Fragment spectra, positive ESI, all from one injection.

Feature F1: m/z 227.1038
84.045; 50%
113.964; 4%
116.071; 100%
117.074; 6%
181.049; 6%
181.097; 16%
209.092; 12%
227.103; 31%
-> Tentative composition C10H15N2O4+. A better scan would help confirm this. It comes off at 0.6 min.
Annotated peaks: 84.045 C4H6NO+; 116.071 C5H10NO2+; 181.049 C9H9O4+ (loss of CH6N2); 181.097 C9H13N2O2+ (loss of CH2O2); 209.092 C10H13N2O3+ (loss of H2O); 227.103 C10H15N2O4+ (precursor)

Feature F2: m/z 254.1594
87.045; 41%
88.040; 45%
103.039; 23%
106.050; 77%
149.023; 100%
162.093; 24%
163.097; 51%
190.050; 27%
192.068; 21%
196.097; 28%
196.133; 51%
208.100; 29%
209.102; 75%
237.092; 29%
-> Ion formula C10H24NO6+; adduct and structure open. A better scan would help confirm this. It comes off at 0.6 min.

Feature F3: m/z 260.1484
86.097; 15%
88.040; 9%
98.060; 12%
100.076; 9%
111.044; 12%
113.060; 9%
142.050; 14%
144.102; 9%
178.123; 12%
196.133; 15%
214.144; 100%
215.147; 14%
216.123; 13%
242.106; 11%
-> Tentative composition C12H22NO5+. Likely class: Carboxylic acids and derivatives. It comes off at 0.6 min.
Annotated peaks: 86.097 C5H12N+; 88.040 C3H6NO2+; 98.060 C5H8NO+; 100.076 C5H10NO+; 111.044 C6H7O2+; 113.060 C6H9O2+; 142.050 C6H8NO3+; 144.102 C7H14NO2+; 178.123 C11H16NO+ (loss of CH6O4); 196.133 C11H18NO2+ (loss of CH2O2 + H2O); 214.144 C11H20NO3+ (loss of CH2O2); 216.123 C10H18NO4+ (loss of C2H4O)

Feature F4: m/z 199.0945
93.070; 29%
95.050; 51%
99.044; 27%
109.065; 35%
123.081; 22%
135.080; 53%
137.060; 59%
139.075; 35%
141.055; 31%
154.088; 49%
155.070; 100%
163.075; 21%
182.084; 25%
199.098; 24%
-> No confident formula. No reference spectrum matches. It comes off at 0.6 min.

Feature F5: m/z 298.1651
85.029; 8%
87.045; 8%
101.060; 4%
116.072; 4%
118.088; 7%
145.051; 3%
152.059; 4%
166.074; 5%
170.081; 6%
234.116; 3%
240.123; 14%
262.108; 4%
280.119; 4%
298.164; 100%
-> Formula candidates: C15H24NO5+, score 0.51. If C15H24NO5+: assigned ions: 240.123 C12H18NO4+, 170.081 C8H12NO3+, 101.060 C5H9O2+, 87.045 C4H7O2+, 85.029 C4H5O2+. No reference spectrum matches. It comes off at 0.7 min.

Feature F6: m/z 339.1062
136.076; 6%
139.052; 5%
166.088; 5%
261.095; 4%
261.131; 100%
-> Tentative composition C14H20NaO8+. A better scan would help confirm this. Much of the strong signal is not assigned to this ion. It comes off at 0.7 min.

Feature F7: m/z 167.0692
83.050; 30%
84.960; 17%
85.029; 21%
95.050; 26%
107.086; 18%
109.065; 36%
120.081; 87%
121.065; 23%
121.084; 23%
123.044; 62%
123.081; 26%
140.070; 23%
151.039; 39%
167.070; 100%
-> Mass differences fit CH2O2 to 121.065. Fragments with one fitting formula: 123.044 C7H7O2+, 121.065 C8H9O+, 109.065 C7H9O+, 107.086 C8H11+, 95.050 C6H7O+, 85.029 C4H5O2+, 83.050 C5H7O+. No confident formula. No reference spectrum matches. It comes off at 0.7 min.

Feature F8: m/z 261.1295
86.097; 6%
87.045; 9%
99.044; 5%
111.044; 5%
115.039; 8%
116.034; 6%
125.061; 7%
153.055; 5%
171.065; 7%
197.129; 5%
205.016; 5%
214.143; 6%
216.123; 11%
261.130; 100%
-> No confident formula. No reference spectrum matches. It comes off at 0.7 min.

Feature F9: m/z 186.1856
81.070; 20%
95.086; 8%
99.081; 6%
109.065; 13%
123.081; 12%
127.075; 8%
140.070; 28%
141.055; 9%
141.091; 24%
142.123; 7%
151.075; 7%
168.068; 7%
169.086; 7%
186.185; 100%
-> Fragments with one fitting formula: 99.081 C6H11O+. No confident formula. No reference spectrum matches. It comes off at 0.7 min.

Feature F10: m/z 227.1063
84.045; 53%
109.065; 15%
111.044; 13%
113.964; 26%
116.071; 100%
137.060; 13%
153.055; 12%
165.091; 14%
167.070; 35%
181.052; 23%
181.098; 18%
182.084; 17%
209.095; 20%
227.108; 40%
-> Tentative composition C15H15O2+. This spectrum alone may not be enough to confirm it. Much of the strong signal is not assigned to this ion. It comes off at 0.7 min.

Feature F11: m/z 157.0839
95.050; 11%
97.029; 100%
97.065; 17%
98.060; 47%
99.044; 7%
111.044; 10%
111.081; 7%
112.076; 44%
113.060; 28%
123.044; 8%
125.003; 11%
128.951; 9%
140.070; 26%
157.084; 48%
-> Tentative composition C6H14NaO3+. This spectrum alone may not be enough to confirm it. Much of the strong signal is not assigned to this ion. It comes off at 0.7 min.

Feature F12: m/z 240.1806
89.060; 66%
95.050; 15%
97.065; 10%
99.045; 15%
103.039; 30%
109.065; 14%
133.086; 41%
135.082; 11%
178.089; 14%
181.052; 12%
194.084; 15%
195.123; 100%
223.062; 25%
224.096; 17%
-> [M+NH4]+ of C10H22O5, probably 3,6,9,12-Tetraoxatetradecan-1-ol, CCOCCOCCOCCOCCO. Likely class: Organooxygen compounds. A better scan would help confirm this. It comes off at 0.7 min.
Ranked candidates for C10H22O5 [M+NH4]+: 0.72 3,6,9,12-Tetraoxatetradecan-1-ol, CCOCCOCCOCCOCCO; 0.28 other
Annotated peaks: 89.060 C4H9O2+; 95.050 C6H7O+; 97.065 C6H9O+; 99.045 C5H7O2+; 103.039 C4H7O3+; 109.065 C7H9O+; 195.123 C8H19O5+ (loss of C2H7N)

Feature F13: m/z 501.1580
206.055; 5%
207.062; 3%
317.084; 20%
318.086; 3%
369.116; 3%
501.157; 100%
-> [M+Na]+ of C20H30O13; a weak lead is COc1cc(OC)c(OC2OC(COC3OCC(O)(CO)C3O)C(O)C(O)C2O)c(OC)c1 or something close to it. Likely class: Organooxygen compounds. It comes off at 0.7 min.
Annotated peaks: 206.055 C9H11NaO4+•; 207.062 C9H12NaO4+; 317.084 C11H18NaO9+; 369.116 C15H22NaO9+; 501.157 C20H30NaO13+ (precursor)

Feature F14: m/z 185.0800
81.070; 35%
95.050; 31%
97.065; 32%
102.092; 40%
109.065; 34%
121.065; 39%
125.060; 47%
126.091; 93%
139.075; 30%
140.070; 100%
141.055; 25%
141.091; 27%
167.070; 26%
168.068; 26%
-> Likely formula C9H12O4 ([M+H]+, ion C9H13O4+). It comes off at 0.7 min.
Ranked candidates for C9H12O4 [M+H]+: 0.15 Vanylglycol, COc1cc(C(O)CO)ccc1O; 0.85 other
Annotated peaks: 81.070 C6H9+; 95.050 C6H7O+ (loss of C3H6O3); 97.065 C6H9O+ (loss of C3H4O3); 109.065 C7H9O+ (loss of C2H4O3); 121.065 C8H9O+ (loss of CH2O2 + H2O); 125.060 C7H9O2+ (loss of C2H4O2); 139.075 C8H11O2+ (loss of CH2O2); 141.055 C7H9O3+ (loss of C2H4O); 141.091 C8H13O2+ (loss of CO2); 167.070 C9H11O3+ (loss of H2O)

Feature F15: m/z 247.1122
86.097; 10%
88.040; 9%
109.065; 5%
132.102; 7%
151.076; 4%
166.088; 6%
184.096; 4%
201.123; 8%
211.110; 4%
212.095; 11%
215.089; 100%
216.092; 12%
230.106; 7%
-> Fragments with one fitting formula: 132.102 C6H14NO2+, 109.065 C7H9O+, 88.040 C3H6NO2+, 86.097 C5H12N+. No confident formula. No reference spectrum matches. It comes off at 0.7 min.

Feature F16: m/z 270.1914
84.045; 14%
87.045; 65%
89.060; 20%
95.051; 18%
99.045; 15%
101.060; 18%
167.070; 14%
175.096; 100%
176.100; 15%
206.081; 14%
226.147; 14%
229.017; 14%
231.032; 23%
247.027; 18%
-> Likely formula C11H24O6 ([M+NH4]+, ion C11H28NO6+). A better scan would help confirm this. It comes off at 0.8 min.
Annotated peaks: 87.045 C4H7O2+; 89.060 C4H9O2+; 99.045 C5H7O2+; 101.060 C5H9O2+; 175.096 C8H15O4+ (loss of C3H13NO2)

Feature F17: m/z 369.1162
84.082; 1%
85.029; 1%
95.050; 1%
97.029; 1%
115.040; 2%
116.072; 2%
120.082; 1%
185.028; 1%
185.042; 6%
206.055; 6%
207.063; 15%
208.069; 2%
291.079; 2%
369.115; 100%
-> Likely formula C15H22O9 ([M+Na]+, ion C15H22NaO9+). It comes off at 0.8 min.
Annotated peaks: 85.029 C4H5O2+; 95.050 C6H7O+; 97.029 C5H5O2+; 115.040 C5H7O3+; 185.042 C6H10NaO5+; 206.055 C9H11NaO4+•; 207.063 C9H12NaO4+; 369.115 C15H22NaO9+ (precursor)

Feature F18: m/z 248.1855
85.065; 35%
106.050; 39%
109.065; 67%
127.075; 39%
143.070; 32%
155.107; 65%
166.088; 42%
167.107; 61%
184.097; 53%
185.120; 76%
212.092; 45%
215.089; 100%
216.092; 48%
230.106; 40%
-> Tentative composition C12H26NO4+. Much of the strong signal is not assigned to this ion. It comes off at 0.8 min.

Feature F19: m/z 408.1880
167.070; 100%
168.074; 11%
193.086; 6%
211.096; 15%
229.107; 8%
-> [M+NH4]+ of C17H26O10; a weak lead is COc1cc(CC(O)CO)cc(OC)c1OC1OC(CO)C(O)C(O)C1O or something close to it. It comes off at 0.8 min.
Ranked candidates for C17H26O10 [M+NH4]+: 0.53 COc1cc(CC(O)CO)cc(OC)c1OC1OC(CO)C(O)C(O)C1O; 0.10 Todatriol glucoside, COc1cc(CC(O)COC2OC(CO)C(O)C(O)C2O)cc(O)c1OC; 0.06 COc1cc(CC(O)COC2OC(CO)C(O)C(O)C2O)cc(OC)c1O; 0.31 other
Annotated peaks: 167.070 C9H11O3+; 193.086 C11H13O3+; 211.096 C11H15O4+; 229.107 C11H17O5+

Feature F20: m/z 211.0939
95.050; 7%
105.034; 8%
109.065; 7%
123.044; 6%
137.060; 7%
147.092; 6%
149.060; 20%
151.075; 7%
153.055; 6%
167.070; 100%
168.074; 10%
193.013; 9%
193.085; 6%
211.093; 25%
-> Tentative composition C9H16NaO4+. This spectrum alone may not be enough to confirm it. It comes off at 0.8 min.

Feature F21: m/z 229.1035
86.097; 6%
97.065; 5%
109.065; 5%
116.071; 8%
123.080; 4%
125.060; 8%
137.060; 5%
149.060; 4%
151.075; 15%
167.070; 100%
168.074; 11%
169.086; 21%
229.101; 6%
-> Tentative composition C9H18NaO5+. This spectrum alone may not be enough to confirm it. It comes off at 0.9 min.

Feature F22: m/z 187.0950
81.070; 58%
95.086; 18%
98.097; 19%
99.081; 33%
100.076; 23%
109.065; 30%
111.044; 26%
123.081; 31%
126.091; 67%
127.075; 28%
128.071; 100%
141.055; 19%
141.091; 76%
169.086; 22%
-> Likely formula C9H14O4 ([M+H]+, ion C9H15O4+). It comes off at 0.9 min.
Annotated peaks: 81.070 C6H9+; 95.086 C7H11+ (loss of C2H4O4); 99.081 C6H11O+ (loss of C3H4O3); 109.065 C7H9O+ (loss of C2H6O3); 111.044 C6H7O2+ (loss of C3H8O2); 127.075 C7H11O2+ (loss of C2H4O2); 141.055 C7H9O3+ (loss of C2H6O); 141.091 C8H13O2+ (loss of CH2O2); 169.086 C9H13O3+ (loss of H2O)

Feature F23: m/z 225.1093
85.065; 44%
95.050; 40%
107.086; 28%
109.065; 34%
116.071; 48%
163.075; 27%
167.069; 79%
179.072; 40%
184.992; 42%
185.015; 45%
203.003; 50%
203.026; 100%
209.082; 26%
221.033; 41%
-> Fragments with one fitting formula: 116.071 C5H10NO2+, 85.065 C5H9O+. No confident formula. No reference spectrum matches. It comes off at 0.9 min.

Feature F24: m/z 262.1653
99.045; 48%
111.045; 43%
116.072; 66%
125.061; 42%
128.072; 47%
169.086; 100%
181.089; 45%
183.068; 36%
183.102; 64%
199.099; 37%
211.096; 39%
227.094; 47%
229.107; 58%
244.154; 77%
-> Tentative composition C12H24NO5+. Much of the strong signal is not assigned to this ion. It comes off at 0.9 min.

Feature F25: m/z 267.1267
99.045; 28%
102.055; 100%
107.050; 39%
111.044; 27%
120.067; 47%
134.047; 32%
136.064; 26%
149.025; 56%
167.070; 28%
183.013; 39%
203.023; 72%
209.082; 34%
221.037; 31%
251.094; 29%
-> Fragments with one fitting formula: 107.050 C7H7O+. No confident formula. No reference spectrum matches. It comes off at 0.9 min.

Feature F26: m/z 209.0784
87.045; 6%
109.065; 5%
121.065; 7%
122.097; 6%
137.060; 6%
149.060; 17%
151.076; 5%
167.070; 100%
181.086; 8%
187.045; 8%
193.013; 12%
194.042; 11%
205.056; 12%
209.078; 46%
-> Likely formula C9H14O4 ([M+Na]+, ion C9H14NaO4+). Another ion of the same compound would help confirm this. It comes off at 0.9 min.
Annotated peaks: 87.045 C4H7O2+; 109.065 C7H9O+; 121.065 C8H9O+ (loss of CH5NaO3); 137.060 C8H9O2+ (loss of CH5NaO2); 149.060 C9H9O2+ (loss of H5NaO2); 151.076 C9H11O2+ (loss of H3NaO2); 167.070 C9H11O3+ (loss of H3NaO); 209.078 C9H14NaO4+ (precursor)

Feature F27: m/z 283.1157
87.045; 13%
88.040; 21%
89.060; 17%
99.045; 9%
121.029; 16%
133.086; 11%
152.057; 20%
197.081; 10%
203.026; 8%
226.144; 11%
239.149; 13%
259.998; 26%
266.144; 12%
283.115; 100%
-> Fragments with one fitting formula: 133.086 C6H13O3+, 99.045 C5H7O2+, 89.060 C4H9O2+, 88.040 C3H6NO2+, 87.045 C4H7O2+. No confident formula. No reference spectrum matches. It comes off at 0.9 min.

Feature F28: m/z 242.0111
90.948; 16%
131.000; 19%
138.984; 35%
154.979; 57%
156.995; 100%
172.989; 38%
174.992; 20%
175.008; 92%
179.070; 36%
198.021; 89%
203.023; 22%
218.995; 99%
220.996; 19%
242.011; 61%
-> Reads as iron adduct ion (FeC8H12NO4+). It comes off at 0.9 min.

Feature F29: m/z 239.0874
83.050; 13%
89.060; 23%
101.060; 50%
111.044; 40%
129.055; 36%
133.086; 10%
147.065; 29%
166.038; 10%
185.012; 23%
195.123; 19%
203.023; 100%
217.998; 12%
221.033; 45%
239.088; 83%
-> Fragments with one fitting formula: 129.055 C6H9O3+, 111.044 C6H7O2+, 83.050 C5H7O+. No confident formula. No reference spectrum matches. It comes off at 0.9 min.

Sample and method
Source given for the study: environmental samples
MS platform: Q-Exactive
Preparation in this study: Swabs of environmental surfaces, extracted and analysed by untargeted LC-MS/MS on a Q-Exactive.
Setting: human habitat
Material: environmental swab
Data set: MS Human Habitat Group 2
Repository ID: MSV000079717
